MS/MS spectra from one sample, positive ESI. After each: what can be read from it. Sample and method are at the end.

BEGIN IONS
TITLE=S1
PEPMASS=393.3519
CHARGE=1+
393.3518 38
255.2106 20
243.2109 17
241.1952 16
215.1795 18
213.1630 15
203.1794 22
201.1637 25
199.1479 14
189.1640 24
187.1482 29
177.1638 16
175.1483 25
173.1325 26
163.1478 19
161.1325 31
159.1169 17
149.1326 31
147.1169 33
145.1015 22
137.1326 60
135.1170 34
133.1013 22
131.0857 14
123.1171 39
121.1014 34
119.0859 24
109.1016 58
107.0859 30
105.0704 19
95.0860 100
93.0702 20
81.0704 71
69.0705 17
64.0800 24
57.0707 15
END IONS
By mass alone: 173.1325 C13H17+, 161.1325 C12H17+, 159.1169 C12H15+, 149.1326 C11H17+, 147.1169 C11H15+, 145.1015 C11H13+, 137.1326 C10H17+, 135.1170 C10H15+, 133.1013 C10H13+, 131.0857 C10H11+, 123.1171 C9H15+, 121.1014 C9H13+, 119.0859 C9H11+, 109.1016 C8H13+, 107.0859 C8H11+, 105.0704 C8H9+, 95.0860 C7H11+, 93.0702 C7H9+, 81.0704 C6H9+, 69.0705 C5H9+. No formula scored well. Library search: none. Observed at 7.1 min.

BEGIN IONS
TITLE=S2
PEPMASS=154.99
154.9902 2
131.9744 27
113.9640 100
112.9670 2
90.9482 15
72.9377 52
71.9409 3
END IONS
Reads as inorganic or metal-containing ion. Estimated probability 0.80. Observed at 7.1 min.

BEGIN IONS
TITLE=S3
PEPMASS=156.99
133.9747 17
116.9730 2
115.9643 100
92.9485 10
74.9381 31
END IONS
Reads as inorganic or metal-containing ion. Estimated probability 0.80. Observed at 7.1 min.

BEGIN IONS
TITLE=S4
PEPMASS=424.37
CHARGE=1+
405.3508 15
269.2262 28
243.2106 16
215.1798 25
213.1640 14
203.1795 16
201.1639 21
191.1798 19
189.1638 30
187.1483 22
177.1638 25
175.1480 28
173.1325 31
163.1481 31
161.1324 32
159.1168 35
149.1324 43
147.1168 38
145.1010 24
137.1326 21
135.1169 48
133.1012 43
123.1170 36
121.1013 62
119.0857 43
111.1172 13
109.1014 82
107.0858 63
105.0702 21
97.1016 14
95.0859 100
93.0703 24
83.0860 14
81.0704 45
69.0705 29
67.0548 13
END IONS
By mass alone: 173.1325 C13H17+, 163.1481 C12H19+, 161.1324 C12H17+, 159.1168 C12H15+, 149.1324 C11H17+, 147.1168 C11H15+, 145.1010 C11H13+, 137.1326 C10H17+, 135.1169 C10H15+, 133.1012 C10H13+, 123.1170 C9H15+, 121.1013 C9H13+, 119.0857 C9H11+, 111.1172 C8H15+, 109.1014 C8H13+, 107.0858 C8H11+, 105.0702 C8H9+, 97.1016 C7H13+, 95.0859 C7H11+, 93.0703 C7H9+, 83.0860 C6H11+, 81.0704 C6H9+, 69.0705 C5H9+, 67.0548 C5H7+. No formula scored well. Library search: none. Observed at 7.2 min.

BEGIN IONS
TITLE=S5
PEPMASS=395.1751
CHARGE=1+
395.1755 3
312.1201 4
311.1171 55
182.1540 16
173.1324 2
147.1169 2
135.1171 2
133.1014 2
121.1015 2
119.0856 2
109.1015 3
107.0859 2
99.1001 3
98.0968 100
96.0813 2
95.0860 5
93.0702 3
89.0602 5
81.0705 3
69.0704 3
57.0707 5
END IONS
By mass alone: 98.0968 C6H12N+. No formula scored well. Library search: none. Observed at 7.2 min.

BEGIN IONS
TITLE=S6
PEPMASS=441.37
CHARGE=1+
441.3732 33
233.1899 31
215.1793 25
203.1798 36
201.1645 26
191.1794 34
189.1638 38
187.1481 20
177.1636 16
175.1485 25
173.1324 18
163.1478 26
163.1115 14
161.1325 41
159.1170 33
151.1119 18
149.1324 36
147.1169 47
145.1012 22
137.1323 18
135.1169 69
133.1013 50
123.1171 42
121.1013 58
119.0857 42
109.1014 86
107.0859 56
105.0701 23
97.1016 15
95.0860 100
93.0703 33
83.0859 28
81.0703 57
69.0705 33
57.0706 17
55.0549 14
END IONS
By mass alone: 173.1324 C13H17+, 161.1325 C12H17+, 159.1170 C12H15+, 151.1119 C10H15O+, 149.1324 C11H17+, 147.1169 C11H15+, 145.1012 C11H13+, 137.1323 C10H17+, 135.1169 C10H15+, 133.1013 C10H13+, 123.1171 C9H15+, 121.1013 C9H13+, 119.0857 C9H11+, 109.1014 C8H13+, 107.0859 C8H11+, 105.0701 C8H9+, 97.1016 C7H13+, 95.0860 C7H11+, 93.0703 C7H9+, 83.0859 C6H11+, 81.0703 C6H9+, 69.0705 C5H9+, 57.0706 C4H9+, 55.0549 C4H7+. No formula scored well. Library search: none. Observed at 7.2 min.

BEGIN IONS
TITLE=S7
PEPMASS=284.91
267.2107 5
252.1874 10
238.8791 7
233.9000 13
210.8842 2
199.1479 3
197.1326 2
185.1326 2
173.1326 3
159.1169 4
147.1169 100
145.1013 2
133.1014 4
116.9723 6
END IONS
Reads as inorganic or metal-containing ion. This scan alone may not settle the call. Estimated probability 0.78. Observed at 7.2 min.

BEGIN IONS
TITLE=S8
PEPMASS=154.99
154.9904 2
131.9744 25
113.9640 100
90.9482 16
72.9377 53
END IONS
Reads as inorganic or metal-containing ion. Estimated probability 0.80. Observed at 7.2 min.

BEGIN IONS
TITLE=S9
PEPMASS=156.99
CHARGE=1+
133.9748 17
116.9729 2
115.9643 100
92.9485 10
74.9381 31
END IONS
Reads as inorganic or metal-containing ion. Estimated probability 0.80. Observed at 7.2 min.

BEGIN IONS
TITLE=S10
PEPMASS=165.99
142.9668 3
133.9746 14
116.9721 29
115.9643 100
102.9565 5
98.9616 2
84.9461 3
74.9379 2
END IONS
Reads as inorganic or metal-containing ion. Estimated probability 0.80. Observed at 7.2 min.

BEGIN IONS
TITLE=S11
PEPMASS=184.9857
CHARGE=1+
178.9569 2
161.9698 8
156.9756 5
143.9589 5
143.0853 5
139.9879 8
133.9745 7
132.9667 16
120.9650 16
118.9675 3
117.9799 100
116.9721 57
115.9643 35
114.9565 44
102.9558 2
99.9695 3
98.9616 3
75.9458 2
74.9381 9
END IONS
Reads as inorganic or metal-containing ion. Estimated probability 0.80. Observed at 7.2 min.

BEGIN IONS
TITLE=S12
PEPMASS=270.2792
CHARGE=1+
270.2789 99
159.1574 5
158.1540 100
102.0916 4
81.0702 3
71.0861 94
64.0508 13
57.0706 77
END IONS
By mass alone: 158.1540 C9H20NO+, 71.0861 C5H11+. No formula scored well. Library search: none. Observed at 7.2 min.

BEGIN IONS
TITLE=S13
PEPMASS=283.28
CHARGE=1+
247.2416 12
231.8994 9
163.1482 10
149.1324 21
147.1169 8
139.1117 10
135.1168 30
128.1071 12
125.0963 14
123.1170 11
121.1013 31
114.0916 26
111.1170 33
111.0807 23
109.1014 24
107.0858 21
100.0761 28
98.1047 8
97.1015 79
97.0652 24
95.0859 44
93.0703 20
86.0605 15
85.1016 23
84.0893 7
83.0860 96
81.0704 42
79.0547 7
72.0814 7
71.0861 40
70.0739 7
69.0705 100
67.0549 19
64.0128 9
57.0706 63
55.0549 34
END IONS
By mass alone: 83.0860 C6H11+, 81.0704 C6H9+, 79.0547 C6H7+, 72.0814 C4H10N+, 71.0861 C5H11+, 69.0705 C5H9+, 67.0549 C5H7+. No formula scored well. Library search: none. Observed at 7.2 min.

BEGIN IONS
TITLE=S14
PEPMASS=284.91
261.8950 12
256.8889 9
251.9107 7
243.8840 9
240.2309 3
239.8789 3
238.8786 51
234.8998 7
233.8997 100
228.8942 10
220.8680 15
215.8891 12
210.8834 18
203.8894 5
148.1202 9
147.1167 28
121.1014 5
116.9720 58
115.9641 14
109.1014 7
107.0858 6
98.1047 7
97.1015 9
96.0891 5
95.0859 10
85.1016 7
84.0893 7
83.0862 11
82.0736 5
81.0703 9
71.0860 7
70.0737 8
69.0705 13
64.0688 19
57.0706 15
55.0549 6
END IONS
Reads as inorganic or metal-containing ion. Estimated probability 0.80. Observed at 7.2 min.

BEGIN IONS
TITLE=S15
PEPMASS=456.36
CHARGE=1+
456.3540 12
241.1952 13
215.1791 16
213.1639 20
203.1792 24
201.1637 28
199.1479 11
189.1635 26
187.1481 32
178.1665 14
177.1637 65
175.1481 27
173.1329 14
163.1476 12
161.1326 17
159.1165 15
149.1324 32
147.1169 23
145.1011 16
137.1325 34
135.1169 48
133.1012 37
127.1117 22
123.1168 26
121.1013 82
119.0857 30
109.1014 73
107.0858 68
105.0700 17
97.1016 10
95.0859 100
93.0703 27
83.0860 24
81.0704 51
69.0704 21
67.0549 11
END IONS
By mass alone: 173.1329 C13H17+, 161.1326 C12H17+, 149.1324 C11H17+, 147.1169 C11H15+, 145.1011 C11H13+, 137.1325 C10H17+, 135.1169 C10H15+, 133.1012 C10H13+, 127.1117 C8H15O+, 123.1168 C9H15+, 121.1013 C9H13+, 119.0857 C9H11+, 109.1014 C8H13+, 107.0858 C8H11+, 105.0700 C8H9+, 97.1016 C7H13+, 95.0859 C7H11+, 93.0703 C7H9+, 83.0860 C6H11+, 81.0704 C6H9+, 69.0704 C5H9+, 67.0549 C5H7+. No formula scored well. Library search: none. Observed at 7.2 min.

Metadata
Species: Euphorbiaceae
Instrument: Q-Exactive Plus
Preparation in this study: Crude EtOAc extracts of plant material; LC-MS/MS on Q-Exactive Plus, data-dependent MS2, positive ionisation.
Setting: New Caledonia
Method: Q-Exactive Plus, ddMS2, positive mode
Extract: ethyl acetate
Material: plant crude extract
Dataset: New Caledonian Euphorbiaceae part2
Accession: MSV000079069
